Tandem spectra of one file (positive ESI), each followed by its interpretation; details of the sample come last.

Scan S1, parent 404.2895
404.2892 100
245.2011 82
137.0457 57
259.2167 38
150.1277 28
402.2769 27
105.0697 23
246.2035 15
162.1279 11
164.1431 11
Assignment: By mass alone: 164.1431 C11H18N+, 162.1279 C11H16N+, 150.1277 C10H16N+, 105.0697 C8H9+. Elutes at 586 s.

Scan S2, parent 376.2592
376.2593 100 precursor
292.2023 18 C16H26N3O2+ from *Nc1cc(NC(=O)C(C)(C)C)cc(NC(=O)C(C)(C)C)c1
209.1282 15 C11H17N2O2+
302.1860 13 C17H24N3O2+ loss of C4H10O
275.1753 8 C16H23N2O2+ from *c1cc(NC(=O)C(C)(C)C)cc(NC(=O)C(C)(C)C)c1
218.1284 7 C12H16N3O+
293.1861 6 C16H25N2O3+ loss of C5H9N
208.1436 5 C11H18N3O+
125.0705 3 C6H9N2O+
126.0550 3 C6H8NO2+
Assignment: Likely CC(C)(C)C(=O)Nc1cc(NC(=O)C(C)(C)C)cc(NC(=O)C(C)(C)C)c1 (C21H33N3O3, [M+H]+). Estimated probability 0.71. Elutes at 612 s.
Candidates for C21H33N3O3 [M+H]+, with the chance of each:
0.71 CC(C)(C)C(=O)Nc1cc(NC(=O)C(C)(C)C)cc(NC(=O)C(C)(C)C)c1
0.29 none of these

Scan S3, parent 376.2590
376.2591 100 precursor
292.2015 21 C16H26N3O2+ loss of C5H8O
209.1280 18 C11H17N2O2+
302.1866 15 C17H24N3O2+ loss of C4H10O
275.1754 11 C16H23N2O2+
218.1292 9 C12H16N3O+
105.0696 8 C8H9+
208.1426 6
293.1851 6 C16H25N2O3+ loss of C5H9N
125.0713 4 C6H9N2O+
Assignment: Tentatively CC(C)(C)C(=O)Nc1cc(NC(=O)C(C)(C)C)cc(NC(=O)C(C)(C)C)c1 (C21H33N3O3, [M+H]+). Likely class: Benzene and substituted derivatives. Estimated probability 0.70. Elutes at 599 s.
Candidates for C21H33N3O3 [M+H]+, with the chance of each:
0.70 CC(C)(C)C(=O)Nc1cc(NC(=O)C(C)(C)C)cc(NC(=O)C(C)(C)C)c1
0.30 none of these

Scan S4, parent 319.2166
105.0698 100 C8H9+
319.2166 94 precursor
144.0806 29 C10H10N+
134.0605 14
94.0649 12 C6H8N+
177.1386 10 C11H17N2+
220.1706 9
106.0723 8
79.0544 8 C6H7+
238.1802 6
Assignment: Likely formula C22H26N2 ([M+H]+, ion C22H27N2+). Estimated probability 0.82. Elutes at 578 s.

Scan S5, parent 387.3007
387.2995 100 precursor
105.0696 19 C8H9+
204.1745 16 C14H22N+
385.2849 6
187.1229 4 C12H15N2+
344.2558 4
134.0805 4
Assignment: Ion formula probably C24H39N2O2+. Estimated probability 0.69. Elutes at 611 s.

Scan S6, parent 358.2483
144.0806 100 C10H10N+
161.1071 44 C10H13N2+
86.0967 33 C5H12N+
198.1488 12 C11H20NO2+
170.1543 11 C10H20NO+
145.0841 9
293.2479 5
105.0695 5 C8H9+
162.1110 4
Assignment: Likely formula C21H31N3O2 ([M+H]+, ion C21H32N3O2+). Estimated probability 0.89. Elutes at 609 s.

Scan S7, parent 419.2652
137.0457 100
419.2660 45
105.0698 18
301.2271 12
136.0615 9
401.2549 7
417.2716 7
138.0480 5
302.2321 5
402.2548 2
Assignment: Ranked ion formulas (unconfirmed): C22H35N4O4+, score 0.55. If right, neutral C22H34N4O4, [M+H]+. If C22H35N4O4+: assigned ions: 401.2549 C22H33N4O3+, 301.2271 C19H29N2O+, 137.0457 C5H5N4O+, 105.0698 C8H9+. Elutes at 603 s.

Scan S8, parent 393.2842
376.2591 100 C21H34N3O3+ loss of NH3
377.2628 19
292.2016 16 C16H26N3O2+
247.2168 14 C16H27N2+
105.0701 12 C8H9+
293.1883 11 C19H23N3+•
302.1864 11 C19H26O3+•
233.2005 6 C15H25N2+
209.1275 6 C11H17N2O2+
106.0723 5
Assignment: Tentatively CC(C)(C)C(=O)Nc1cc(NC(=O)C(C)(C)C)cc(NC(=O)C(C)(C)C)c1 (C21H33N3O3, [M+NH4]+). Estimated probability 0.65. Elutes at 605 s.
Candidates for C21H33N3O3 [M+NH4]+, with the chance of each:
0.65 CC(C)(C)C(=O)Nc1cc(NC(=O)C(C)(C)C)cc(NC(=O)C(C)(C)C)c1
0.05 N-[3,5-bis(2-methylbutanoylamino)phenyl]-2-methylbutanamide, CCC(C)C(=O)Nc1cc(NC(=O)C(C)CC)cc(NC(=O)C(C)CC)c1
0.30 none of these

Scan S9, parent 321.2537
321.2533 100 precursor
130.0859 75 C6H12NO2+
105.0699 26 C8H9+
177.1640 25 C13H21+
94.0649 25 C6H8N+
84.0813 25 C5H10N+
134.0602 21 C8H8NO+
82.0651 16 C5H8N+
220.1701 15 C14H22NO+
319.2152 14
Assignment: Ion formula probably C19H33N2O2+. Estimated probability 0.56. Elutes at 573 s.

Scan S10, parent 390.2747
390.2746 100 precursor
231.1857 87 C15H23N2+
150.1274 37 C10H16N+
245.2014 22 C16H25N2+
105.0700 16 C8H9+
137.0453 14
232.1886 14
259.1802 10 C16H23N2O+
118.0862 10 C5H12NO2+
162.1275 7 C11H16N+
Assignment: Ion formula probably C22H36N3O3+. Estimated probability 0.61. Elutes at 567 s.

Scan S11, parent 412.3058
412.3049 100 precursor
130.0862 29 C6H12NO2+
226.1796 22 C13H24NO2+
84.0807 16 C5H10N+
105.0699 12 C8H9+
95.0852 9 C7H11+
410.2708 9
86.0962 8 C5H12N+
229.1534 8
180.1754 7 C12H22N+
Assignment: Ion formula probably C23H42NO5+. Estimated probability 0.51. Elutes at 566 s.
Candidates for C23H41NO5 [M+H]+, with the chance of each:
0.17 CCCCCCCCCC(CC(=O)OC(C)(C)C)C(=O)N1C(=O)OCC1C(C)C
0.83 none of these

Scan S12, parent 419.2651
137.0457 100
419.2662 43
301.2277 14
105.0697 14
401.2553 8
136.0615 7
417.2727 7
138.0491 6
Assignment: Ranked ion formulas (unconfirmed): C22H35N4O4+, score 0.58. If right, neutral C22H34N4O4, [M+H]+. If C22H35N4O4+: fragments: 401.2553 C22H33N4O3+, 301.2277 C19H29N2O+, 137.0457 C5H5N4O+, 105.0697 C8H9+. Elutes at 606 s.

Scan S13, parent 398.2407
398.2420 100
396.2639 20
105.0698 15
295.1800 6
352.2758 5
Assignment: Ion formula C21H33N3NaO3+; adduct and structure open. This ion alone may not settle the call. Elutes at 601 s.

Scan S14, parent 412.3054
412.3060 100 precursor
130.0863 28 C6H12NO2+
226.1797 23 C13H24NO2+
84.0809 16 C5H10N+
410.2777 15
97.1015 10 C7H13+
105.0697 9 C8H9+
180.1745 9 C12H22N+
86.0959 8 C5H12N+
83.0854 8 C6H11+
Assignment: Ion formula probably C23H42NO5+. Estimated probability 0.51. Elutes at 568 s.
Candidates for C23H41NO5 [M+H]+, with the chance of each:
0.17 CCCCCCCCCC(CC(=O)OC(C)(C)C)C(=O)N1C(=O)OCC1C(C)C
0.83 none of these

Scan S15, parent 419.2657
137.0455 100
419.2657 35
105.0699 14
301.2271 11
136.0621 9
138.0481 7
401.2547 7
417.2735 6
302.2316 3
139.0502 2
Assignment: Ranked ion formulas (unconfirmed): C22H35N4O4+, score 0.35. By mass alone: 105.0699 C8H9+. Elutes at 604 s.

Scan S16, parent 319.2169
105.0697 100 C8H9+
319.2163 89 precursor
144.0801 21 C10H10N+
122.0963 12 C8H12N+
86.0964 12 C5H12N+
134.0596 11
177.1385 10 C11H17N2+
94.0650 8 C6H8N+
198.1494 7
215.1533 7 C14H19N2+
Assignment: Likely formula C22H26N2 ([M+H]+, ion C22H27N2+). Estimated probability 0.82. Elutes at 581 s.

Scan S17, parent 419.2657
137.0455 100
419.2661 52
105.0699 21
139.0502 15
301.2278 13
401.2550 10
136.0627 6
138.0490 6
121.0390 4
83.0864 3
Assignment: Ranked ion formulas (unconfirmed): C22H35N4O4+, score 0.45. By mass alone: 139.0502 C6H7N2O2+, 105.0699 C8H9+. Elutes at 599 s.

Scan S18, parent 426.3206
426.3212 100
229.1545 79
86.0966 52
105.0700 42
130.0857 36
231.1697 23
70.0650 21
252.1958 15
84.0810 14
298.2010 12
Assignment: By mass alone: 105.0700 C8H9+, 86.0966 C5H12N+, 84.0810 C5H10N+, 70.0650 C4H8N+. Possible markers: 86.0966 (leucine or isoleucine immonium), 84.0810 (lysine or pipecolate immonium), 70.0650 (proline immonium). Elutes at 573 s.

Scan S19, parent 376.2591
376.2585 100 precursor
209.1282 14 C11H17N2O2+
292.2015 13 C16H26N3O2+ loss of C5H8O
302.1867 13 C17H24N3O2+ loss of C4H10O
218.1290 9 C12H16N3O+
275.1757 8 C16H23N2O2+
105.0697 7 C8H9+
293.1870 7 C16H25N2O3+ loss of C5H9N
208.1435 5 C11H18N3O+
126.0556 4 C6H8NO2+
Assignment: Tentatively CC(C)(C)C(=O)Nc1cc(NC(=O)C(C)(C)C)cc(NC(=O)C(C)(C)C)c1 (C21H33N3O3, [M+H]+). Likely class: Benzene and substituted derivatives. Estimated probability 0.70. Elutes at 597 s.
Candidates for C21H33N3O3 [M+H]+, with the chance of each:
0.70 CC(C)(C)C(=O)Nc1cc(NC(=O)C(C)(C)C)cc(NC(=O)C(C)(C)C)c1
0.30 none of these

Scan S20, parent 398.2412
398.2414 100 precursor
105.0697 14 C8H9+
396.2652 13
295.1819 4 C19H23N2O+
Assignment: Tentatively CC(C)(C)C(=O)Nc1cc(NC(=O)C(C)(C)C)cc(NC(=O)C(C)(C)C)c1 (C21H33N3O3, [M+Na]+). Likely class: Benzene and substituted derivatives. This ion alone may not settle the call. Estimated probability 0.61. Elutes at 603 s.

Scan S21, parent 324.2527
130.0860 100 C6H12NO2+
322.2569 56
177.1633 33 C13H21+
84.0812 21 C5H10N+
197.0805 20
88.0397 16 C3H6NO2+
105.0691 10 C8H9+
94.0651 9 C6H8N+
324.2540 9 precursor
81.0694 6 C6H9+
Assignment: Ion formula probably C19H34NO3+. Estimated probability 0.80. Elutes at 588 s.

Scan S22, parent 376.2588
376.2590 100 precursor
292.2017 21 C16H26N3O2+ from *Nc1cc(NC(=O)C(C)(C)C)cc(NC(=O)C(C)(C)C)c1
209.1281 20 C11H17N2O2+
302.1858 17 C17H24N3O2+ loss of C4H10O
275.1750 12 C16H23N2O2+ from *c1cc(NC(=O)C(C)(C)C)cc(NC(=O)C(C)(C)C)c1
218.1280 10 C12H16N3O+
293.1866 10 C16H25N2O3+ loss of C5H9N
208.1438 8 C11H18N3O+
126.0547 4 C6H8NO2+
125.0704 4 C6H9N2O+
Assignment: Likely CC(C)(C)C(=O)Nc1cc(NC(=O)C(C)(C)C)cc(NC(=O)C(C)(C)C)c1 (C21H33N3O3, [M+H]+). Estimated probability 0.71. Elutes at 615 s.
Candidates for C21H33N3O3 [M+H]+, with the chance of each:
0.71 CC(C)(C)C(=O)Nc1cc(NC(=O)C(C)(C)C)cc(NC(=O)C(C)(C)C)c1
0.29 none of these

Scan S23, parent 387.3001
387.2997 100 precursor
105.0696 21 C8H9+
385.2852 19
152.0570 6
344.2577 6 C22H34NO2+ loss of C2H5N
204.1734 6
276.1945 5 C17H26NO2+
144.0806 4 C10H10N+
187.1222 3 C12H15N2+
Assignment: Ion formula probably C24H39N2O2+. Estimated probability 0.69. Elutes at 615 s.

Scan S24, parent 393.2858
376.2598 100 C21H34N3O3+ loss of NH3
377.2639 24
302.1863 15 C19H26O3+•
292.2017 13 C16H26N3O2+
293.1878 11 C19H23N3+•
247.2181 11 C16H27N2+
105.0699 11 C8H9+
233.2007 6 C15H25N2+
209.1299 6
205.1786 5
Assignment: Tentatively CC(C)(C)C(=O)Nc1cc(NC(=O)C(C)(C)C)cc(NC(=O)C(C)(C)C)c1 (C21H33N3O3, [M+NH4]+). Likely class: Benzene and substituted derivatives. Estimated probability 0.65. Elutes at 606 s.
Candidates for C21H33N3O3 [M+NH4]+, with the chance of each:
0.65 CC(C)(C)C(=O)Nc1cc(NC(=O)C(C)(C)C)cc(NC(=O)C(C)(C)C)c1
0.05 N-[3,5-bis(2-methylbutanoylamino)phenyl]-2-methylbutanamide, CCC(C)C(=O)Nc1cc(NC(=O)C(C)CC)cc(NC(=O)C(C)CC)c1
0.30 none of these

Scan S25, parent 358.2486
144.0807 100 C10H10N+
161.1072 42 C10H13N2+
86.0964 30 C5H12N+
105.0702 14 C8H9+
198.1494 12 C11H20NO2+
170.1536 8 C10H20NO+
145.0844 7
95.0861 4
Assignment: Likely formula C21H31N3O2 ([M+H]+, ion C21H32N3O2+). Likely class: Carboxylic acids and derivatives. Estimated probability 0.89. Elutes at 607 s.

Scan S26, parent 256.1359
256.1363 100 precursor
168.0842 25 C9H14NS+ loss of C4H8O2
156.0114 16 C6H6NO2S+
199.0654 13 C9H13NO2S+•
170.0265 7 C7H8NO2S+ loss of C6H14
227.0972 5 C11H17NO2S+•
213.0831 5
214.0896 4 C10H16NO2S+ loss of C3H6
200.0724 4
105.0688 3
Assignment: Likely formula C13H21NO2S ([M+H]+, ion C13H22NO2S+). Estimated probability 0.89. Elutes at 615 s.
Candidates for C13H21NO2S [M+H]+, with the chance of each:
0.18 5-(dibutylamino)thiophene-2-carboxylic acid, CCCCN(CCCC)c1ccc(C(=O)O)s1
0.13 4-(dibutylamino)thiophene-2-carboxylic acid, CCCCN(CCCC)c1csc(C(=O)O)c1
0.69 none of these

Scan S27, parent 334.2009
134.0600 100 C8H8NO+
105.0702 14 C8H9+
162.0549 14 C9H8NO2+
135.0633 9
180.0652 9 C9H10NO3+
316.1910 6 C19H26NO3+ loss of H2O
136.0749 6 C8H10NO+
334.2004 6 precursor
106.0657 6 C7H8N+
332.2322 5
Assignment: Tentatively Thalabetaotalic acid A, CCCCCCCCCC(=O)NC(=Cc1ccc(O)cc1)C(=O)O (C19H27NO4, [M+H]+). Likely class: Carboxylic acids and derivatives. Estimated probability 0.61. Elutes at 617 s.
Candidates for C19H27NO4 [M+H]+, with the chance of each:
0.61 Thalabetaotalic acid A, CCCCCCCCCC(=O)NC(=Cc1ccc(O)cc1)C(=O)O
0.05 Thalabetaotalic acid B, CC(C)CCCCCCC(=O)NC(=Cc1ccc(O)cc1)C(=O)O
0.34 none of these

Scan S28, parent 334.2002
134.0597 100 C8H8NO+
105.0694 14 C8H9+
162.0540 11 C9H8NO2+
180.0650 9 C9H10NO3+
135.0630 7
136.0752 6 C8H10NO+
106.0656 6 C7H8N+
155.1437 6 C10H19O+
107.0498 5 C7H7O+
316.1887 5
Assignment: Tentatively Thalabetaotalic acid A, CCCCCCCCCC(=O)NC(=Cc1ccc(O)cc1)C(=O)O (C19H27NO4, [M+H]+). Likely class: Carboxylic acids and derivatives. Estimated probability 0.60. Elutes at 616 s.
Candidates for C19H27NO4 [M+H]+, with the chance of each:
0.60 Thalabetaotalic acid A, CCCCCCCCCC(=O)NC(=Cc1ccc(O)cc1)C(=O)O
0.05 Thalabetaotalic acid B, CC(C)CCCCCCC(=O)NC(=Cc1ccc(O)cc1)C(=O)O
0.35 none of these

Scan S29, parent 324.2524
130.0859 100 C6H12NO2+
197.0806 38
177.1640 34 C13H21+
84.0806 33 C5H10N+
105.0695 27 C8H9+
322.2554 12
324.2498 10 precursor
88.0398 9 C3H6NO2+
121.0997 8
86.0961 8 C5H12N+
Assignment: Ion formula probably C19H34NO3+. Estimated probability 0.80. Elutes at 567 s.

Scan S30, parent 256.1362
256.1364 100 precursor
168.0836 27 C9H14NS+ loss of C4H8O2
199.0664 11 C9H13NO2S+•
213.0813 10 C10H15NO2S+•
156.0112 9 C6H6NO2S+
170.0266 7 C7H8NO2S+ loss of C6H14
105.0698 6 C8H9+
227.0975 5 C11H17NO2S+•
169.0883 4
182.0982 3
Assignment: Likely formula C13H21NO2S ([M+H]+, ion C13H22NO2S+). Estimated probability 0.88. Elutes at 613 s.
Candidates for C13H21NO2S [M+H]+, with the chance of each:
0.18 5-(dibutylamino)thiophene-2-carboxylic acid, CCCCN(CCCC)c1ccc(C(=O)O)s1
0.13 4-(dibutylamino)thiophene-2-carboxylic acid, CCCCN(CCCC)c1csc(C(=O)O)c1
0.69 none of these

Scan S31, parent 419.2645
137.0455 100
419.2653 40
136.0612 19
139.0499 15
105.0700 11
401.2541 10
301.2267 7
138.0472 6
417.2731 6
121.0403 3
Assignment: Ranked ion formulas (unconfirmed): C22H35N4O4+, score 0.50. By mass alone: 139.0499 C6H7N2O2+, 105.0700 C8H9+. Elutes at 596 s.

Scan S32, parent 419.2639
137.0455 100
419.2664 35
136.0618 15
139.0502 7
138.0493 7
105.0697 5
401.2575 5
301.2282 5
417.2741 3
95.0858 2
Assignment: By mass alone: 139.0502 C6H7N2O2+, 105.0697 C8H9+. Elutes at 595 s.

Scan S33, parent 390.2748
390.2746 100 precursor
231.1855 73 C15H23N2+
150.1275 35 C10H16N+
245.2015 33 C16H25N2+
105.0702 15 C8H9+
137.0453 14
232.1886 9
246.2036 8
259.1812 7 C16H23N2O+
118.0861 6 C5H12NO2+
Assignment: Ion formula probably C22H36N3O3+. Estimated probability 0.61. Elutes at 566 s.

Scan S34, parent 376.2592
376.2592 100 precursor
292.2018 15 C16H26N3O2+ loss of C5H8O
209.1287 15 C11H17N2O2+
302.1861 12 C17H24N3O2+ loss of C4H10O
275.1753 9 C16H23N2O2+
218.1285 9 C12H16N3O+
208.1447 6 C11H18N3O+
105.0699 6 C8H9+
293.1871 5 C16H25N2O3+ loss of C5H9N
125.0708 3 C6H9N2O+
Assignment: Tentatively CC(C)(C)C(=O)Nc1cc(NC(=O)C(C)(C)C)cc(NC(=O)C(C)(C)C)c1 (C21H33N3O3, [M+H]+). Estimated probability 0.70. Elutes at 600 s.
Candidates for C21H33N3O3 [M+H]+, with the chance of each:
0.70 CC(C)(C)C(=O)Nc1cc(NC(=O)C(C)(C)C)cc(NC(=O)C(C)(C)C)c1
0.30 none of these

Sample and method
Species: Pseudoalteromonas
MS platform: impact II
Preparation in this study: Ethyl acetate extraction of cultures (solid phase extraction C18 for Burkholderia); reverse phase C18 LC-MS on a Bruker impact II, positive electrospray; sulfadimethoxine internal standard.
Sample metadata: material: bacterial culture from coral isolate; extract: dried (lyophilized) material
Tags: microbeMAAST, Burkholderia, Virbrio
